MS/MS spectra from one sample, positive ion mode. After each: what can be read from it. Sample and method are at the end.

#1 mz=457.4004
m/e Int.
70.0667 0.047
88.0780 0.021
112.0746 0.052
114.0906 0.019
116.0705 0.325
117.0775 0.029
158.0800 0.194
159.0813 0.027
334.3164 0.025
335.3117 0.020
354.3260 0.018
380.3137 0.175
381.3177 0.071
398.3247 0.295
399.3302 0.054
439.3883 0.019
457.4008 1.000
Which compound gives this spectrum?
Candidate ion formulas, none certain: C26H53N2O4+ (score 0.80, explains 65%). If right, neutral C26H52N2O4, [M+H]+. Assuming C26H53N2O4+: assigned ions: 439.3883 C26H51N2O3+, 398.3247 C23H44NO4+, 380.3137 C23H42NO3+, 158.0800 C7H12NO3+, 116.0705 C5H10NO2+, 114.0906 C6H12NO+, 112.0746 C6H10NO+. Neutral losses: C3H9N to 398.3247. RT = 7.0 min

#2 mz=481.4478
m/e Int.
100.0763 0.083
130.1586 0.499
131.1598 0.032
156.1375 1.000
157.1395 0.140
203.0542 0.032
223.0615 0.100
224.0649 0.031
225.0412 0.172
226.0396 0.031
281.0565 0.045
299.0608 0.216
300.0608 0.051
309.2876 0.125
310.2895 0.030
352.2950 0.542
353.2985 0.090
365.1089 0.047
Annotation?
Low-mass fragments fit 130.1586 C8H20N+, 100.0763 C5H10NO+. RT = 8.3 min

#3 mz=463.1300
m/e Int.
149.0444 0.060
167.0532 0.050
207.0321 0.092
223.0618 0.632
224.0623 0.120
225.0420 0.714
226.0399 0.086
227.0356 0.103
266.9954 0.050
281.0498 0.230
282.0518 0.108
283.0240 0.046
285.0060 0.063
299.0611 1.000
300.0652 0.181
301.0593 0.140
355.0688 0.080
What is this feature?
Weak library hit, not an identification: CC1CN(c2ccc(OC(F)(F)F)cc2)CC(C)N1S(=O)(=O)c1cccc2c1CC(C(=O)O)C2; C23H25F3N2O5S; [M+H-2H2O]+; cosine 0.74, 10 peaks. RT = 8.3 min

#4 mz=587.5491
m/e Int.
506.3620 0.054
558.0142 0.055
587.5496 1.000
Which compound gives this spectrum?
Ion formula C36H72N2NaO2+; adduct and structure open. Another ion of the same compound would help confirm this. RT = 9.1 min

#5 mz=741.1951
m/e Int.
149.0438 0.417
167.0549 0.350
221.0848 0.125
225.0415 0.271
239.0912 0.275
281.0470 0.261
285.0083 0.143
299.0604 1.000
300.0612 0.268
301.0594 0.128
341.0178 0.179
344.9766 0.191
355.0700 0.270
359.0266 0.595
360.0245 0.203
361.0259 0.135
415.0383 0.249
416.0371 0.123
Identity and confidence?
Reads as siloxane background ion. Confidence 0.95. RT = 10.5 min

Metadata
Source given for the study: food metagenome
MS platform: maXis
Extract: ethanol-water
Material: food
Method: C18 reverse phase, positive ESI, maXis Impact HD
Project: GFOP - Food - Plate1-26;28
